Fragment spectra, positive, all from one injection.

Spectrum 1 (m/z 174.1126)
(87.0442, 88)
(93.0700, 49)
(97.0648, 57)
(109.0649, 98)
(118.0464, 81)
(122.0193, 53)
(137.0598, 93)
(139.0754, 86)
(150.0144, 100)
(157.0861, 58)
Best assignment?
Likely formula C8H12O3 ([M+NH4]+, ion C8H16NO3+). Observed at 1.1 min.
Assigned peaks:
- 87.0442: C4H7O2+
- 93.0700: C7H9+
- 97.0648: C6H9O+
- 109.0649: C7H9O+
- 139.0754: C8H11O2+
- 157.0861: C8H13O3+

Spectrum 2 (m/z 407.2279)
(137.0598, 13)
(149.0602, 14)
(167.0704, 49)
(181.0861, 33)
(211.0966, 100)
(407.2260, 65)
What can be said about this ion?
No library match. Formula candidates: C19H35O9+ 0.67. The first would be C19H34O9 as [M+H]+. Assuming C19H35O9+: fragment formulas: 211.0966 C11H15O4+, 181.0861 C10H13O3+, 167.0704 C9H11O3+, 149.0602 C9H9O2+, 137.0598 C8H9O2+. Observed at 0.5 min.

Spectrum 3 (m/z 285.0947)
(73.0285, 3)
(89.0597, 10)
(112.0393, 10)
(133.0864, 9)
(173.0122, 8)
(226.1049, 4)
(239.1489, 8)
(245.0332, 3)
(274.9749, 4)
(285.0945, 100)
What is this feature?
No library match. Formula: undetermined. By mass alone: 112.0393 C5H6NO2+, 89.0597 C4H9O2+, 73.0285 C3H5O2+. Possible markers: 89.0597 (polyethylene glycol unit). Observed at 0.5 min.

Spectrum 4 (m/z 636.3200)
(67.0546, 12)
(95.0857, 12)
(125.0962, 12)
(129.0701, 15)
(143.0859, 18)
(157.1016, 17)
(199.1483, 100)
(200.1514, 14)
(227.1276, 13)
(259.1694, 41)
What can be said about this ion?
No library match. Formula: undetermined. By mass alone: 157.1016 C12H13+, 143.0859 C11H11+, 129.0701 C10H9+, 95.0857 C7H11+, 67.0546 C5H7+. Observed at 3.8 min.

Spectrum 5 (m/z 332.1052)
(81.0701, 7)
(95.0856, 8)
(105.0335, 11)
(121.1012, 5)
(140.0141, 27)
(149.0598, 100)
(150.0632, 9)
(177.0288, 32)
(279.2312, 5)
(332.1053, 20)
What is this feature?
Ion formula probably C12H24NNaO4PS+. This ion alone may not settle the call. Observed at 3.2 min.

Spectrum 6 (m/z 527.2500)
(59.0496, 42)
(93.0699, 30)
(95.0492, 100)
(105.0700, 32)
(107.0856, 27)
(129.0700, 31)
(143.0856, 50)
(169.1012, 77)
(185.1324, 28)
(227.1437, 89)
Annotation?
Likely formula C26H38O11 ([M+H]+, ion C26H39O11+). Observed at 3.4 min.
Assigned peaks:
- 59.0496: C3H7O+
- 93.0699: C7H9+
- 95.0492: C6H7O+
- 105.0700: C8H9+
- 107.0856: C8H11+
- 129.0700: C10H9+
- 143.0856: C11H11+
- 169.1012: C13H13+
- 185.1324: C14H17+
- 227.1437: C16H19O+

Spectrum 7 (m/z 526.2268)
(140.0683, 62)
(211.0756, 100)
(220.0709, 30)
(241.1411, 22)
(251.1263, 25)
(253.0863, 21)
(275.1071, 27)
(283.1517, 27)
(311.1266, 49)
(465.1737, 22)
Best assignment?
Likely formula C25H32O11 ([M+NH4]+, ion C25H36NO11+). Observed at 1.8 min.

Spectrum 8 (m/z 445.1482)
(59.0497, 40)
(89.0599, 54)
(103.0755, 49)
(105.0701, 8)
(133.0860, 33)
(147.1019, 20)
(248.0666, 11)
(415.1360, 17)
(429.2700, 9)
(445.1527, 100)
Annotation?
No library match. Formula candidates: C23H25O9+ 0.34. Mass differences fit CH2O to 415.1360. By mass alone: 105.0701 C8H9+, 89.0599 C4H9O2+, 59.0497 C3H7O+. Possible markers: 89.0599 (polyethylene glycol unit). Observed at 2.1 min.

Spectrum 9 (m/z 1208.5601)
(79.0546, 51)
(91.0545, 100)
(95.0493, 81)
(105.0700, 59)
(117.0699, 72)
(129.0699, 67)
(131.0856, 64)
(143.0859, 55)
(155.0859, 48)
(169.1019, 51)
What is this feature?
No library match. Formula: undetermined. By mass alone: 169.1019 C13H13+, 155.0859 C12H11+, 143.0859 C11H11+, 131.0856 C10H11+, 129.0699 C10H9+, 117.0699 C9H9+, 105.0700 C8H9+, 91.0545 C7H7+, 79.0546 C6H7+. Possible markers: 91.0545 (benzyl or tropylium). Observed at 3.9 min.

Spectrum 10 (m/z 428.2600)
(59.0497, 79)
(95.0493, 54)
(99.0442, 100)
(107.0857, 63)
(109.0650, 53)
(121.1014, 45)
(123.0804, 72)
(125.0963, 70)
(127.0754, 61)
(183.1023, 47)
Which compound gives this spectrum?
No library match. Formula candidates: C29H34NO2+ 0.23. By mass alone: 121.1014 C9H13+, 107.0857 C8H11+, 59.0497 C3H7O+. Observed at 2.8 min.

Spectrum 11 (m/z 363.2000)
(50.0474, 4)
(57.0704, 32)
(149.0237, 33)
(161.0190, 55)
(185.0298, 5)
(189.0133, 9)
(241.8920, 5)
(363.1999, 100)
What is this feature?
Tentatively prolylprolyllysine, NCCCCC(NC(=O)C1CCCN1C(=O)C1CCCN1)C(=O)O or a related isomer (C16H28N4O4, [M+Na]+). This ion alone may not settle the call. Observed at 0.5 min.
Assigned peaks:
- 57.0704: C4H9+
- 149.0237: C8H5O3+
- 161.0190: C5H4N3NaO2+•
- 185.0298: C5H5N4O4+
- 363.1999: C16H28N4NaO4+ (precursor)

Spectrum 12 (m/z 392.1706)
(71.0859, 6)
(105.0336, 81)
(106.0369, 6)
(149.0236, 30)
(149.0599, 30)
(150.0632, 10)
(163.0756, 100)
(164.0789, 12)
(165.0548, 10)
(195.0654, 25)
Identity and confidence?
Ion formula probably C20H26NO7+. Observed at 4.0 min.
Assigned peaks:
- 71.0859: C5H11+
- 105.0336: C7H5O+
- 149.0236: C8H5O3+
- 149.0599: C9H9O2+
- 163.0756: C10H11O2+
- 165.0548: C9H9O3+
- 195.0654: C10H11O4+

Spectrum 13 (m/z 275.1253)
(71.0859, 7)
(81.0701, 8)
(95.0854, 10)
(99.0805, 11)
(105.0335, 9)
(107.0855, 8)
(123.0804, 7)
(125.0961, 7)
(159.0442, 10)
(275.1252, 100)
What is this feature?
Likely formula C14H20O4 ([M+Na]+, ion C14H20NaO4+). Observed at 3.3 min.
Assigned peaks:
- 71.0859: C5H11+
- 81.0701: C6H9+
- 95.0854: C7H11+
- 99.0805: C6H11O+
- 105.0335: C7H5O+
- 107.0855: C8H11+
- 123.0804: C8H11O+
- 125.0961: C8H13O+
- 275.1252: C14H20NaO4+ (precursor)

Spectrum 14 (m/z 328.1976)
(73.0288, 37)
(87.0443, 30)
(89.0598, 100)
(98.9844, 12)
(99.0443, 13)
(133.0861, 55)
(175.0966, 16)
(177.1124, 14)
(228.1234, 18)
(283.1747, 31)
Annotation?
[M+NH4]+ of C13H26O8; best candidate, uncertain: O=COCCOCCOCCOCCOCCOCCO. Class: Carboxylic acids and derivatives. This scan alone may not settle the call. Observed at 1.9 min.
Chance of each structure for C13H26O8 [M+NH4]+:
- O=COCCOCCOCCOCCOCCOCCO: 69%
- something else: 31%
Assigned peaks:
- 73.0288: C3H5O2+
- 87.0443: C4H7O2+
- 89.0598: C4H9O2+
- 99.0443: C5H7O2+
- 133.0861: C6H13O3+
- 175.0966: C8H15O4+
- 177.1124: C8H17O4+
- 228.1234: C11H18NO4+
- 283.1747: C12H27O7+

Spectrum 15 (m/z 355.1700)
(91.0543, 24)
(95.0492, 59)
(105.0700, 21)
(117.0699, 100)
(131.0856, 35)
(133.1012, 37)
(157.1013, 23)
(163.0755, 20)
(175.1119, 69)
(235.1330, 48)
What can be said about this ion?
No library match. Formula: undetermined. By mass alone: 157.1013 C12H13+, 133.1012 C10H13+, 131.0856 C10H11+, 117.0699 C9H9+, 105.0700 C8H9+, 91.0543 C7H7+. Possible markers: 91.0543 (benzyl or tropylium). Observed at 3.1 min.

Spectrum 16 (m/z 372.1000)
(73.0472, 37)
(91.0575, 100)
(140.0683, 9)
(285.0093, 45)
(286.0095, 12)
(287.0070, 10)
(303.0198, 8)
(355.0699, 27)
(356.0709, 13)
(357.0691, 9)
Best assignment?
Reads as metal adduct ion. Observed at 0.8 min.

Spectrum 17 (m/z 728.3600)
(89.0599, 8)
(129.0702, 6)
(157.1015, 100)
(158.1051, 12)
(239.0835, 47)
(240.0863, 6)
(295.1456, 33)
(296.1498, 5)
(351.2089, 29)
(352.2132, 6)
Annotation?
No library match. Formula: undetermined. By mass alone: 157.1015 C12H13+, 129.0702 C10H9+, 89.0599 C4H9O2+. Observed at 3.9 min.

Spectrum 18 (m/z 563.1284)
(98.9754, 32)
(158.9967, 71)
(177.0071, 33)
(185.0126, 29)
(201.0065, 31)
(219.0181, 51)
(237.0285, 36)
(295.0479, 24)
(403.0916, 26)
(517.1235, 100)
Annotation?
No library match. Formula candidates: C21H28N2O14P+ 0.09. Mass differences fit CH2O2 to 517.1235. Observed at 1.7 min.

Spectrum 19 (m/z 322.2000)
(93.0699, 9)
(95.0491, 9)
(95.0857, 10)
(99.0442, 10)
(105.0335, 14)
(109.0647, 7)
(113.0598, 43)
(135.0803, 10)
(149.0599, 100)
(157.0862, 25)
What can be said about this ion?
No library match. Formula candidates: C18H28NO4+ 0.43. By mass alone: 95.0857 C7H11+, 93.0699 C7H9+. Observed at 3.3 min.

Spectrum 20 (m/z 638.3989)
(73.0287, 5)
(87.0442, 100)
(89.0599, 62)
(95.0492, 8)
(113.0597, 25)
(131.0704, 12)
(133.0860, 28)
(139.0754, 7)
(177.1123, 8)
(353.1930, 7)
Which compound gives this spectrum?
Ion formula probably C27H60NO15+. Observed at 2.2 min.
Assigned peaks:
- 73.0287: C3H5O2+
- 87.0442: C4H7O2+
- 89.0599: C4H9O2+
- 95.0492: C6H7O+
- 113.0597: C6H9O2+
- 131.0704: C6H11O3+
- 133.0860: C6H13O3+
- 139.0754: C8H11O2+
- 177.1123: C8H17O4+

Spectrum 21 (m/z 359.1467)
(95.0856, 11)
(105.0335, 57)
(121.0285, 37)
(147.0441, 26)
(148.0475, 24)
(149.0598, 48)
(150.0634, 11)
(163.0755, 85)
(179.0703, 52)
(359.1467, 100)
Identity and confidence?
Likely formula C18H24O6 ([M+Na]+, ion C18H24NaO6+). This scan alone may not settle the call. Observed at 3.6 min.
Assigned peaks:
- 95.0856: C7H11+
- 105.0335: C7H5O+
- 121.0285: C7H5O2+
- 147.0441: C9H7O2+
- 149.0598: C9H9O2+
- 163.0755: C10H11O2+
- 179.0703: C10H11O3+
- 359.1467: C18H24NaO6+ (precursor)

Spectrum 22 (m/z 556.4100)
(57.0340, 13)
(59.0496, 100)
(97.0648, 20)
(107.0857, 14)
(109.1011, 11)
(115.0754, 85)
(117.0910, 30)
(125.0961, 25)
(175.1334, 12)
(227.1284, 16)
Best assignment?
Likely formula C27H54O10 ([M+NH4]+, ion C27H58NO10+). Class: Organooxygen compounds. This scan alone may not settle the call. Observed at 3.4 min.
Chance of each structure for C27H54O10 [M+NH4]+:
- CC(O)COC(C)COC(C)COC(C)COC(C)COC(C)COC(C)COC(C)COCC1CO1 (in silico): 9%
- CC(CO)OCC(C)OCC(C)OCC(C)OCC(C)OCC(C)OCC(C)OCC(C)OCC1CO1 (in silico): 3%
- something else: 88%
Assigned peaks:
- 57.0340: C3H5O+
- 59.0496: C3H7O+
- 97.0648: C6H9O+
- 107.0857: C8H11+
- 109.1011: C8H13+
- 115.0754: C6H11O2+
- 117.0910: C6H13O2+
- 125.0961: C8H13O+
- 175.1334: C9H19O3+
- 227.1284: C12H19O4+

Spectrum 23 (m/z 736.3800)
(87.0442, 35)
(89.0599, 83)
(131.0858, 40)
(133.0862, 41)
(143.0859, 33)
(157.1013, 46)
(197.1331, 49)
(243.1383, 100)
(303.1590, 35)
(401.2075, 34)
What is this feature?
Ion formula probably C34H58NO16+. This scan alone may not settle the call. Observed at 4.0 min.
Assigned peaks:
- 87.0442: C4H7O2+
- 89.0599: C4H9O2+
- 131.0858: C10H11+
- 133.0862: C6H13O3+
- 143.0859: C11H11+
- 157.1013: C12H13+
- 197.1331: C15H17+
- 243.1383: C16H19O2+
- 303.1590: C18H23O4+
- 401.2075: C19H31NO8+•

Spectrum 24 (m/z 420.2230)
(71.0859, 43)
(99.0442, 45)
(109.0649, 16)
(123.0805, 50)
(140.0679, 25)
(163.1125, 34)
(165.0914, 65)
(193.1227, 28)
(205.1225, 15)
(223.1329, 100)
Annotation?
Likely formula C19H30O9 ([M+NH4]+, ion C19H34NO9+). This scan alone may not settle the call. Observed at 0.7 min.
Assigned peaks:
- 71.0859: C5H11+
- 99.0442: C5H7O2+
- 109.0649: C7H9O+
- 123.0805: C8H11O+
- 163.1125: C11H15O+
- 165.0914: C10H13O2+
- 193.1227: C12H17O2+
- 205.1225: C13H17O2+
- 223.1329: C13H19O3+

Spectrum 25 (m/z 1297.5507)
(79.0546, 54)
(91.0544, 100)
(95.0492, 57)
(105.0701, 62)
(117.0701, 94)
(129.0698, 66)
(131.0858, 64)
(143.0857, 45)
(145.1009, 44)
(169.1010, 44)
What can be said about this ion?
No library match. Formula: undetermined. By mass alone: 145.1009 C11H13+, 143.0857 C11H11+, 131.0858 C10H11+, 129.0698 C10H9+, 117.0701 C9H9+, 105.0701 C8H9+, 91.0544 C7H7+, 79.0546 C6H7+. Possible markers: 91.0544 (benzyl or tropylium). Observed at 4.0 min.

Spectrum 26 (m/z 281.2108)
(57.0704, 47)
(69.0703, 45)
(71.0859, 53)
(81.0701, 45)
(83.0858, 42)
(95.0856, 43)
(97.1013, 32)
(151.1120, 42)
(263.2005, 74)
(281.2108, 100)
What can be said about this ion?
A weak lead: FA 17:3;O, C17H28O3, [M+H]+. Observed at 3.8 min.
Assigned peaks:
- 57.0704: C4H9+
- 69.0703: C5H9+
- 71.0859: C5H11+
- 81.0701: C6H9+
- 83.0858: C6H11+
- 95.0856: C7H11+
- 97.1013: C7H13+
- 151.1120: C10H15O+
- 263.2005: C17H27O2+
- 281.2108: C17H29O3+ (precursor)

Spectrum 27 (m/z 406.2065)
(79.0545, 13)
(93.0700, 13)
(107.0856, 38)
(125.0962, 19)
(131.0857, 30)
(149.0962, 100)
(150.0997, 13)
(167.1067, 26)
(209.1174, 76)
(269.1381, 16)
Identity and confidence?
Likely formula C18H28O9 ([M+NH4]+, ion C18H32NO9+). Observed at 3.0 min.
Assigned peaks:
- 79.0545: C6H7+
- 93.0700: C7H9+
- 107.0856: C8H11+
- 125.0962: C8H13O+
- 131.0857: C10H11+
- 149.0962: C10H13O+
- 167.1067: C10H15O2+
- 209.1174: C12H17O3+
- 269.1381: C14H21O5+

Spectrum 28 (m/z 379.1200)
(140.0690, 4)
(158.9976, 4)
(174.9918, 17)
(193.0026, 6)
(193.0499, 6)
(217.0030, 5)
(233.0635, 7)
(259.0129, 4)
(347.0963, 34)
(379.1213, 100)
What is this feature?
Ion formula probably C13H24NaO11+. This scan alone may not settle the call. Observed at 0.4 min.

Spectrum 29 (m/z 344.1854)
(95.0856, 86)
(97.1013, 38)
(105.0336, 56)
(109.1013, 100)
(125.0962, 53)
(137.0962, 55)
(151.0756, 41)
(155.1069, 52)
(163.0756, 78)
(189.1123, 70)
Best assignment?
Likely formula C20H22O4 ([M+NH4]+, ion C20H26NO4+). Observed at 3.8 min.
Assigned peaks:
- 95.0856: C7H11+
- 97.1013: C7H13+
- 105.0336: C7H5O+
- 109.1013: C8H13+
- 125.0962: C8H13O+
- 137.0962: C9H13O+
- 151.0756: C9H11O2+
- 155.1069: C9H15O2+
- 163.0756: C10H11O2+
- 189.1123: C9H17O4+

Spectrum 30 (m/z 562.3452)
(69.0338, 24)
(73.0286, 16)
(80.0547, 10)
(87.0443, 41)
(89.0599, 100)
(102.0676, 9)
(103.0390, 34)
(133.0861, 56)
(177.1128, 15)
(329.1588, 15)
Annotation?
Likely formula C24H48O13 ([M+NH4]+, ion C24H52NO13+). Observed at 2.5 min.
Chance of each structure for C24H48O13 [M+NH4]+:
- COC(=O)CCOCCOCCOCCOCCOCCOCCOCCOCCOCCOCCO: 40%
- O=C(O)CCCOCCOCCOCCOCCOCCOCCOCCOCCOCCOCCO (in silico): 4%
- something else: 56%
Assigned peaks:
- 69.0338: C4H5O+
- 73.0286: C3H5O2+
- 87.0443: C4H7O2+
- 89.0599: C4H9O2+
- 103.0390: C4H7O3+
- 133.0861: C6H13O3+
- 177.1128: C8H17O4+

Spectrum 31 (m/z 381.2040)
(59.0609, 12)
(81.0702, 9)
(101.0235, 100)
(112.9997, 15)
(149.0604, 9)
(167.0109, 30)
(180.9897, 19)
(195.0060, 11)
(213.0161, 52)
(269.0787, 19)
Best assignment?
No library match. Formula candidates: C17H34O7P+ 0.48; C22H30NaO4+ 0.08. By mass alone: 101.0235 C4H5O3+, 81.0702 C6H9+, 59.0609 C2H7N2+. Observed at 4.1 min.

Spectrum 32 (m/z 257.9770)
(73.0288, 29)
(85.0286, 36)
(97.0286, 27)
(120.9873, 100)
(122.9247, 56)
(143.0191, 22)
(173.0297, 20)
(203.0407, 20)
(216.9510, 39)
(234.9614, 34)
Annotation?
Reads as inorganic or metal-containing ion. This scan alone may not settle the call. Observed at 0.3 min.

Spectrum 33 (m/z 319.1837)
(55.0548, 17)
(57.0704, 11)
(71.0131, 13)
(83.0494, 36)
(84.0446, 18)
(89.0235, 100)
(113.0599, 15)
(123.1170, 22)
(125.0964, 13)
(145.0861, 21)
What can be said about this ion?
Ion formula probably C14H27N2O6+. This ion alone may not settle the call. Observed at 3.8 min.
Assigned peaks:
- 55.0548: C4H7+
- 57.0704: C4H9+
- 71.0131: C3H3O2+
- 83.0494: C5H7O+
- 84.0446: C4H6NO+
- 89.0235: C3H5O3+
- 113.0599: C6H9O2+
- 123.1170: C9H15+
- 125.0964: C8H13O+
- 145.0861: C7H13O3+

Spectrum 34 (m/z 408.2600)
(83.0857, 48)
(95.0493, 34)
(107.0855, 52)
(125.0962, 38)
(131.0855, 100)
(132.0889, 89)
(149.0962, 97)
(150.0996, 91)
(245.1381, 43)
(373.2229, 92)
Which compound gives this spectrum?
Ion formula probably C19H38NO8+. Observed at 2.8 min.
Assigned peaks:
- 83.0857: C6H11+
- 95.0493: C6H7O+
- 107.0855: C8H11+
- 125.0962: C8H13O+
- 131.0855: C10H11+
- 149.0962: C10H13O+
- 245.1381: C12H21O5+
- 373.2229: C19H33O7+

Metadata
Source: Homo sapiens
Instrument: Q Exactive
Material: arm skin swab
Extract: ethanol-water (9:1)
Time: day 1
Method: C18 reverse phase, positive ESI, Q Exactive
